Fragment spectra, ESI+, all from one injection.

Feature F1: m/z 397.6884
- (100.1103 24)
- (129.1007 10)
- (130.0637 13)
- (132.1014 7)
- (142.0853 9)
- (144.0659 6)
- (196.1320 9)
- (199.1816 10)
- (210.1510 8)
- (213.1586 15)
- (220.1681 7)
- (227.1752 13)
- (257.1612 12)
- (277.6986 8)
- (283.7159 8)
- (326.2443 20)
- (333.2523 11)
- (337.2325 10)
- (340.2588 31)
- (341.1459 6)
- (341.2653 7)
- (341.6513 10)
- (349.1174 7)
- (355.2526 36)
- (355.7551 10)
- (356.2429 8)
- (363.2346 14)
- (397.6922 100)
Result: By mass alone: 100.1103 C6H14N+. RT 8.2 min.

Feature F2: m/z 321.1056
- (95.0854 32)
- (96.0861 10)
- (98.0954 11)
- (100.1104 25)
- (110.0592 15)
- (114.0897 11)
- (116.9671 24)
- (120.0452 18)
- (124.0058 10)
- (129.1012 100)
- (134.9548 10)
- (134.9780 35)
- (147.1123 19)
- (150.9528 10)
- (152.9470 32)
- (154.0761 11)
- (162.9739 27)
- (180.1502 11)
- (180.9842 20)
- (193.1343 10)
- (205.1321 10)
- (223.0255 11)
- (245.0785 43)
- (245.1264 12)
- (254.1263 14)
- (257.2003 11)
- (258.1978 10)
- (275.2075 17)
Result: By mass alone: 100.1104 C6H14N+, 98.0954 C6H12N+. RT 8.0 min.

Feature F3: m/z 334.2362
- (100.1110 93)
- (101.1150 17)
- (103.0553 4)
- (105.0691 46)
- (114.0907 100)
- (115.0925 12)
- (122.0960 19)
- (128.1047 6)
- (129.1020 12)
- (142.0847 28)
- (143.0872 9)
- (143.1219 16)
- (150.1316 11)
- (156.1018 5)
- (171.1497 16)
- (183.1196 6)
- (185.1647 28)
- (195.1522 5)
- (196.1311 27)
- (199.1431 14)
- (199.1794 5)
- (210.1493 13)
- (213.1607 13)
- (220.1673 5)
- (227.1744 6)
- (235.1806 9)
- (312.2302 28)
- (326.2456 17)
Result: Tentative composition C20H32NO3+. RT 8.1 min.
Peaks:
- m/z 220.1673 C14H22NO+ (C6H10O2 lost)
- m/z 213.1607 C16H21+ (C4H11NO3 lost)
- m/z 210.1493 C12H20NO2+ (C8H12O lost)
- m/z 196.1311 C11H18NO2+ (C9H14O lost)
- m/z 156.1018 C8H14NO2+ (C12H18O lost)
- m/z 142.0847 C7H12NO2+ (C13H20O lost)
- m/z 128.1047 C7H14NO+
- m/z 122.0960 C8H12N+
- m/z 114.0907 C6H12NO+
- m/z 105.0691 C8H9+
- m/z 103.0553 C8H7+
- m/z 100.1110 C6H14N+

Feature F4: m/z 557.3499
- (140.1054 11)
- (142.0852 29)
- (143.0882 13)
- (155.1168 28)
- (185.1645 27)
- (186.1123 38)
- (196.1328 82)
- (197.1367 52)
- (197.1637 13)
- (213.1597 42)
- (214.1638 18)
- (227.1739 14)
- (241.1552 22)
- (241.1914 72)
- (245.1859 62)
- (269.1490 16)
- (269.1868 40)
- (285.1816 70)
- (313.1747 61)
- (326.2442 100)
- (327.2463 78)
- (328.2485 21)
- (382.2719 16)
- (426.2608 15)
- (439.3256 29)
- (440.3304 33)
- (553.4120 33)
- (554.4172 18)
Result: No confident match or formula. RT 7.8 min.

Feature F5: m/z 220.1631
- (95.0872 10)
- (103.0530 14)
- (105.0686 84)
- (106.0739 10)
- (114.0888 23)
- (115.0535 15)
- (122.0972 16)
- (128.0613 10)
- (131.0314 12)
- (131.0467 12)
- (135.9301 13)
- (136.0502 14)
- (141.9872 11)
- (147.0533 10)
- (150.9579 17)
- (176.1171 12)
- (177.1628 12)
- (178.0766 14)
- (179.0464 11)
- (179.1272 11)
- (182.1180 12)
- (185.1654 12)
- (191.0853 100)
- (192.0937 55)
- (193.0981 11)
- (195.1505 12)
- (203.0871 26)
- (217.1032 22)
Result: No annotation. RT 7.9 min.

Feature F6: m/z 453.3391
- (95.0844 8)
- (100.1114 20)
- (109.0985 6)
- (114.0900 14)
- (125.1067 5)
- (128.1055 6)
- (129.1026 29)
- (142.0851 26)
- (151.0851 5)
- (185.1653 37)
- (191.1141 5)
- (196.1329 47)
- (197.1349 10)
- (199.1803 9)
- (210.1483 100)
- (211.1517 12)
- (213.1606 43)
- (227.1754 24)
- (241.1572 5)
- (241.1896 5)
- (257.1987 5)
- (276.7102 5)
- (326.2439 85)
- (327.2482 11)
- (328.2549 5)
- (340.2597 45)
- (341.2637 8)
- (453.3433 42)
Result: Tentative composition C24H45N4O4+. RT 8.3 min.
Peaks:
- m/z 453.3433 C24H45N4O4+ precursor
- m/z 328.2549 C17H34N3O3+ (C7H11NO lost)
- m/z 257.1987 C12H25N4O2+ (C12H20O2 lost)
- m/z 241.1896 C13H25N2O2+
- m/z 241.1572 C17H21O+
- m/z 210.1483 C12H20NO2+
- m/z 199.1803 C11H23N2O+
- m/z 196.1329 C11H18NO2+
- m/z 185.1653 C10H21N2O+
- m/z 151.0851 C8H11N2O+
- m/z 142.0851 C7H12NO2+
- m/z 128.1055 C7H14NO+
- m/z 125.1067 C7H13N2+
- m/z 114.0900 C6H12NO+
- m/z 100.1114 C6H14N+
- m/z 95.0844 C7H11+

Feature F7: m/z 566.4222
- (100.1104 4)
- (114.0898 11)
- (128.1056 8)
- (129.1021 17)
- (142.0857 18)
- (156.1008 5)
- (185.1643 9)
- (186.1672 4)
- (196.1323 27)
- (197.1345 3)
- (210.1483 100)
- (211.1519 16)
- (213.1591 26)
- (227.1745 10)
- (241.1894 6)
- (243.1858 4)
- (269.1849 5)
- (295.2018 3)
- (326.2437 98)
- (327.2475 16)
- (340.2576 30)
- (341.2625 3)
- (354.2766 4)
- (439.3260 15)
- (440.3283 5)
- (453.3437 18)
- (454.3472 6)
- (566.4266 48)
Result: Tentative composition C30H56N5O5+. RT 8.3 min.
Peaks:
- m/z 566.4266 C30H56N5O5+ precursor
- m/z 340.2576 C18H34N3O3+
- m/z 326.2437 C17H32N3O3+
- m/z 269.1849 C14H25N2O3+
- m/z 241.1894 C13H25N2O2+
- m/z 227.1745 C12H23N2O2+
- m/z 213.1591 C11H21N2O2+
- m/z 210.1483 C12H20NO2+
- m/z 196.1323 C11H18NO2+
- m/z 185.1643 C10H21N2O+
- m/z 156.1008 C8H14NO2+
- m/z 142.0857 C7H12NO2+
- m/z 128.1056 C7H14NO+
- m/z 114.0898 C6H12NO+
- m/z 100.1104 C6H14N+

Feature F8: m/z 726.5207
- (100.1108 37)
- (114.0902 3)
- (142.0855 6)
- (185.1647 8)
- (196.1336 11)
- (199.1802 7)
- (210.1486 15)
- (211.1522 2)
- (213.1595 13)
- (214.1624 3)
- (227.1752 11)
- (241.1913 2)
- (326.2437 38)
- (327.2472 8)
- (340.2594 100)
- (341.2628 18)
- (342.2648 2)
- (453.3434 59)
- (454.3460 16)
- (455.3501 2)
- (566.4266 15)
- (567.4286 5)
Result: Ion C40H68N7O5+, likely [M+H]+ of C40H67N7O5; structure open. RT 8.0 min.
Peaks:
- m/z 227.1752 C12H23N2O2+
- m/z 213.1595 C11H21N2O2+
- m/z 210.1486 C12H20NO2+
- m/z 199.1802 C11H23N2O+
- m/z 196.1336 C11H18NO2+
- m/z 185.1647 C10H21N2O+
- m/z 142.0855 C7H12NO2+
- m/z 100.1108 C6H14N+

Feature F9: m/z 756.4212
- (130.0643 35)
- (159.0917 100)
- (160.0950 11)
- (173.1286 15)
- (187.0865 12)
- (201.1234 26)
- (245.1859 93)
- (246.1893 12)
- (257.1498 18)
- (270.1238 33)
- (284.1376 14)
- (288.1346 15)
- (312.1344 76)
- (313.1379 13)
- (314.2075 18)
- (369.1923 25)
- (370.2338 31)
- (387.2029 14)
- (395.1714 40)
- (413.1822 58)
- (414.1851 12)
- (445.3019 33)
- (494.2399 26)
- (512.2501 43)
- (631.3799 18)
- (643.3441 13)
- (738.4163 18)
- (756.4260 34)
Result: Tentatively CCC(C)C1NC(=O)C(C(C)C)NC(=O)C(C(C)O)NC(=O)C(Cc2c[nH]c3ccccc23)NC(=O)C(NC(C)=O)C(C)OC(=O)C(CC(C)C)NC1=O or a related isomer (C38H57N7O9, [M+H]+). Likely class: Peptidomimetics. RT 8.2 min.
Peaks:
- m/z 756.4260 C38H58N7O9+ precursor
- m/z 738.4163 C38H56N7O8+ (H2O lost)
- m/z 512.2501 C26H34N5O6+
- m/z 284.1376 C16H18N3O2+
- m/z 201.1234 C9H17N2O3+
- m/z 187.0865 C11H11N2O+
- m/z 173.1286 C8H17N2O2+
- m/z 159.0917 C10H11N2+
- m/z 130.0643 C9H8N+
Ranked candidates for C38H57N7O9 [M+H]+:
- CCC(C)C1NC(=O)C(C(C)C)NC(=O)C(C(C)O)NC(=O)C(Cc2c[nH]c3ccccc23)NC(=O)C(NC(C)=O)C(C)OC(=O)C(CC(C)C)NC1=O 38%
- not listed 62%

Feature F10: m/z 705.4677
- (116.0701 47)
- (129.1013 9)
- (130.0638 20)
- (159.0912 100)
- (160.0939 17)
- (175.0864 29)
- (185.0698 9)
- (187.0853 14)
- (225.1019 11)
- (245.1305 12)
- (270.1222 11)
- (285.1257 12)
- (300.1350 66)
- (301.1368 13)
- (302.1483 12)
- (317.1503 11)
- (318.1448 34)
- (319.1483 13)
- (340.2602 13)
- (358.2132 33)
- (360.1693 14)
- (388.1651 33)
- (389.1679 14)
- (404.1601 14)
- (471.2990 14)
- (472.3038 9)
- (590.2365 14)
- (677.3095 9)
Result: Ion C37H65N6O5S+, likely [M+H]+ of C37H64N6O5S; structure open. Likely class: Carboxylic acids and derivatives. This scan alone may not settle the call. RT 8.1 min.
Peaks:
- m/z 404.1601 C20H26N3O4S+
- m/z 187.0853 C11H11N2O+
- m/z 175.0864 C10H11N2O+
- m/z 159.0912 C10H11N2+
- m/z 130.0638 C9H8N+
- m/z 116.0701 C5H10NO2+

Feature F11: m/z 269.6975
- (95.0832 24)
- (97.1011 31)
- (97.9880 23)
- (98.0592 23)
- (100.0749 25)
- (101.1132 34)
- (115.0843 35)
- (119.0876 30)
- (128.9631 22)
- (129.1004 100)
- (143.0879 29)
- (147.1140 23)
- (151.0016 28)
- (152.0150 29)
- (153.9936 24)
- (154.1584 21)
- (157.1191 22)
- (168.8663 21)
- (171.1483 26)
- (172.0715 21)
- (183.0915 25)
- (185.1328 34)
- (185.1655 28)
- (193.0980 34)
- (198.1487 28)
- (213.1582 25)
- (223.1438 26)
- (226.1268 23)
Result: Unassigned. RT 7.8 min.

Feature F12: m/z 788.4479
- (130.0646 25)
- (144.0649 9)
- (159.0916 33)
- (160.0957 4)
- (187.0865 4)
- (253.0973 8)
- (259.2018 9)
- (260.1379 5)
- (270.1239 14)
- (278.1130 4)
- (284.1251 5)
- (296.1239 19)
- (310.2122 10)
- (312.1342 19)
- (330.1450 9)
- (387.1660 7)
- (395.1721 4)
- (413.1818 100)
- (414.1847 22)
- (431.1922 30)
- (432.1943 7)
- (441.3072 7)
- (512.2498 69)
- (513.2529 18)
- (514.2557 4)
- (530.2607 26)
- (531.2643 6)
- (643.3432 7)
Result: Ion C39H62N7O10+, likely [M+H]+ of C39H61N7O10; structure open. RT 8.1 min.
Peaks:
- m/z 530.2607 C26H36N5O7+
- m/z 260.1379 C14H18N3O2+
- m/z 187.0865 C11H11N2O+
- m/z 159.0916 C10H11N2+
- m/z 144.0649 C6H10NO3+
- m/z 130.0646 C9H8N+

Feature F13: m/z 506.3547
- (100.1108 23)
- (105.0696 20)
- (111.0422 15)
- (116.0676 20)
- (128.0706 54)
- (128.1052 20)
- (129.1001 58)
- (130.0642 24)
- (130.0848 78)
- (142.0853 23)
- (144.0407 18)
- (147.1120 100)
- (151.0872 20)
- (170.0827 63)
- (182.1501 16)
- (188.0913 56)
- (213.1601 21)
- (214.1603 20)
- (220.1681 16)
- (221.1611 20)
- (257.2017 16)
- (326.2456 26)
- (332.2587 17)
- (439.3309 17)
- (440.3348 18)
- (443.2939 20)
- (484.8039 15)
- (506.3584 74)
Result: Tentative composition C28H48N3O5+. This scan alone may not settle the call. RT 8.0 min.
Peaks:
- m/z 506.3584 C28H48N3O5+ precursor
- m/z 440.3348 C25H46NO5+ (C3H2N2 lost)
- m/z 332.2587 C21H34NO2+ (C7H14N2O3 lost)
- m/z 257.2017 C17H25N2+
- m/z 220.1681 C14H22NO+
- m/z 188.0913 C8H14NO4+
- m/z 151.0872 C8H11N2O+
- m/z 147.1120 C6H15N2O2+
- m/z 142.0853 C7H12NO2+
- m/z 130.0848 C6H12NO2+
- m/z 130.0642 C9H8N+
- m/z 128.1052 C7H14NO+
- m/z 128.0706 C6H10NO2+
- m/z 105.0696 C8H9+
- m/z 100.1108 C6H14N+

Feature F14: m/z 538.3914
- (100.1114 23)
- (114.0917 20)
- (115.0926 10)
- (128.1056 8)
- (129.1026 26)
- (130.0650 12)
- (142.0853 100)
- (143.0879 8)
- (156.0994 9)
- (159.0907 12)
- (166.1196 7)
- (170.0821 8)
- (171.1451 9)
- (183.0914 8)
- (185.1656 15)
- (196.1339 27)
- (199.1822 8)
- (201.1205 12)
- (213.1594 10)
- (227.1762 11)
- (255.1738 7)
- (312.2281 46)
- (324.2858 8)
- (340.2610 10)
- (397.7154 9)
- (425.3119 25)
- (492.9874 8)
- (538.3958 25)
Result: Tentative composition C28H52N5O5+. RT 7.8 min.
Peaks:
- m/z 538.3958 C28H52N5O5+ precursor
- m/z 340.2610 C18H34N3O3+ (C10H18N2O2 lost)
- m/z 324.2858 C20H38NO2+
- m/z 312.2281 C16H30N3O3+
- m/z 255.1738 C18H23O+
- m/z 213.1594 C11H21N2O2+
- m/z 196.1339 C11H18NO2+
- m/z 185.1656 C10H21N2O+
- m/z 183.0914 C12H11N2+
- m/z 159.0907 C10H11N2+
- m/z 142.0853 C7H12NO2+
- m/z 130.0650 C9H8N+
- m/z 128.1056 C7H14NO+
- m/z 114.0917 C6H12NO+
- m/z 100.1114 C6H14N+

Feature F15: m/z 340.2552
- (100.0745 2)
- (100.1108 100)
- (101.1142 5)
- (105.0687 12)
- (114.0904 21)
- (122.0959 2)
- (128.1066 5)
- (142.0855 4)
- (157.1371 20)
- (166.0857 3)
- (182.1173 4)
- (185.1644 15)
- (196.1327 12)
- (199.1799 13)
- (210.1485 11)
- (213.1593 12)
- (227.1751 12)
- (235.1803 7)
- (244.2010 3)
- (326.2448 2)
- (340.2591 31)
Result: By mass alone: 100.1108 C6H14N+. Formula candidates: C18H34N3O3+, score 0.10. RT 8.2 min.

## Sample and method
Source: Photorhabdus or Xenorhabdus
Acquired on: impact
Preparation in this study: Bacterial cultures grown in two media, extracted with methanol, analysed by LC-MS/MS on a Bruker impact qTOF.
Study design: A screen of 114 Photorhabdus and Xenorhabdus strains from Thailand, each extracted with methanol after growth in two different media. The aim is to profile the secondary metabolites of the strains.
Method: Bruker impact qTOF LC-MS/MS
Extract: methanol
Material: bacterial culture extract
Dataset: PhotoXeno Thai screen
